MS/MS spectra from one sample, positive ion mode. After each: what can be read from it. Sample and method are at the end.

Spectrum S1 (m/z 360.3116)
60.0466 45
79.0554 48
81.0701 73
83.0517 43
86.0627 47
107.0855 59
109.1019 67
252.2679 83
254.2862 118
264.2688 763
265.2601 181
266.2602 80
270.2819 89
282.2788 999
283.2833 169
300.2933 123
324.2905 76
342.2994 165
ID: Tentatively the lipid Cer 20:0;O3 (C20H41NO4, [M+H]+). (p = 0.67). Observed at 7.2 min.
Peak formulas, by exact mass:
- 342.2994: C20H40NO3+ loss of H2O
- 324.2905: C20H38NO2+ loss of 2 H2O
- 300.2933: C18H38NO2+ loss of C2H4O2
- 282.2788: C18H36NO+ loss of C2H6O3
- 270.2819: C17H36NO+ loss of C3H6O3
- 264.2688: C18H34N+ loss of C2H8O4
- 254.2862: C17H36N+
- 252.2679: C17H34N+
- 109.1019: C8H13+
- 107.0855: C8H11+
- 81.0701: C6H9+
- 79.0554: C6H7+

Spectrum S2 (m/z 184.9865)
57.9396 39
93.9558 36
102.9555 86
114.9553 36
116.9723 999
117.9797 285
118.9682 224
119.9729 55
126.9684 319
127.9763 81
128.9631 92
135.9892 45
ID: Reads as inorganic or metal-containing ion. (p = 0.80). Observed at 10.7 min.

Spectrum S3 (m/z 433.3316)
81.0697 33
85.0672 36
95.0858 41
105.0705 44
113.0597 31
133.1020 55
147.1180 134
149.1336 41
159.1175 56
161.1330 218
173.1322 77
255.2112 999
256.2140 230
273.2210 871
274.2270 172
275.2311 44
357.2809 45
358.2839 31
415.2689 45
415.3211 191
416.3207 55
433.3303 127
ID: [M+H]+ of C27H44O4; a weak lead is Barbourgenin, CC1C2C(CC3C4CCC5CC(O)CCC5(C)C4CCC32C)OC12CCC(CO)CO2 or something close to it. (p = 0.50). Observed at 7.6 min.
Peak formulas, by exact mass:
- 433.3303: C27H45O4+ (precursor)
- 415.3211: C27H43O3+ loss of H2O
- 357.2809: C24H37O2+ loss of C3H8O2
- 273.2210: C19H29O+
- 255.2112: C19H27+
- 173.1322: C13H17+
- 161.1330: C12H17+
- 159.1175: C12H15+
- 149.1336: C11H17+
- 147.1180: C11H15+
- 133.1020: C10H13+
- 105.0705: C8H9+
- 95.0858: C7H11+

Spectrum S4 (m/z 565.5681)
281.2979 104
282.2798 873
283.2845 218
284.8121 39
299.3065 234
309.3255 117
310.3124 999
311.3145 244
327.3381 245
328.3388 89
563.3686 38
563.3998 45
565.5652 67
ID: Likely N-[2-(hexadecanoylamino)ethyl]octadecanamide, CCCCCCCCCCCCCCCCCC(=O)NCCNC(=O)CCCCCCCCCCCCCCC or a close isomer (C36H72N2O2, [M+H]+). Likely class: Fatty Acyls. (p = 0.73). Observed at 10.7 min.
Peak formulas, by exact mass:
- 565.5652: C36H73N2O2+ (precursor)
- 327.3381: C20H43N2O+
- 310.3124: C20H40NO+
- 309.3255: C20H41N2+
- 299.3065: C18H39N2O+
- 282.2798: C18H36NO+
- 281.2979: C18H37N2+
Ranked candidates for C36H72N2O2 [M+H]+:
- N-[2-(hexadecanoylamino)ethyl]octadecanamide, CCCCCCCCCCCCCCCCCC(=O)NCCNC(=O)CCCCCCCCCCCCCCC 73%
- something else 27%

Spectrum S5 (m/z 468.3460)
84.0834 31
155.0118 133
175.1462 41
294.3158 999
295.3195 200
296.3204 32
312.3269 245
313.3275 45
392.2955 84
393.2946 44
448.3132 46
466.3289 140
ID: Likely the lipid LPE O-18:0 (C23H50NO6P, [M+H]+). (p = 0.89). Observed at 7.7 min.
Peak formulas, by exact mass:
- 392.2955: C20H43NO4P+ loss of C3H8O2
- 312.3269: C20H42NO+
- 294.3158: C20H40N+
- 155.0118: C3H8O5P+

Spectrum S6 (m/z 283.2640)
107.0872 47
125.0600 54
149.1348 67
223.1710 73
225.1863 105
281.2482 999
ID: The ion is C18H35O2+. A better scan would help confirm this. Observed at 7.6 min.

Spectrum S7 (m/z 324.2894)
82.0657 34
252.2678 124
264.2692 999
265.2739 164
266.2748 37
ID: Likely the lipid Cer 20:1;O2 (C20H39NO3, [M+H-H2O]+). (p = 0.74). Observed at 7.6 min.
Peak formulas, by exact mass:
- 264.2692: C18H34N+ loss of C2H4O2
- 252.2678: C17H34N+ loss of C3H4O2

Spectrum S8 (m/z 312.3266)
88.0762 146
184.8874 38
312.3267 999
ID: The ion is C20H42NO+. A better scan would help confirm this. (p = 0.96). Observed at 9.3 min.
Peak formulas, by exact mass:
- 312.3267: C20H42NO+ (precursor)
- 88.0762: C4H10NO+

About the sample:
Source: Rattus norvegicus
Acquired on: impact
This injection: material: cecal content; method: C18 reversed-phase UHPLC, positive mode, Bruker maXis Impact
Accession: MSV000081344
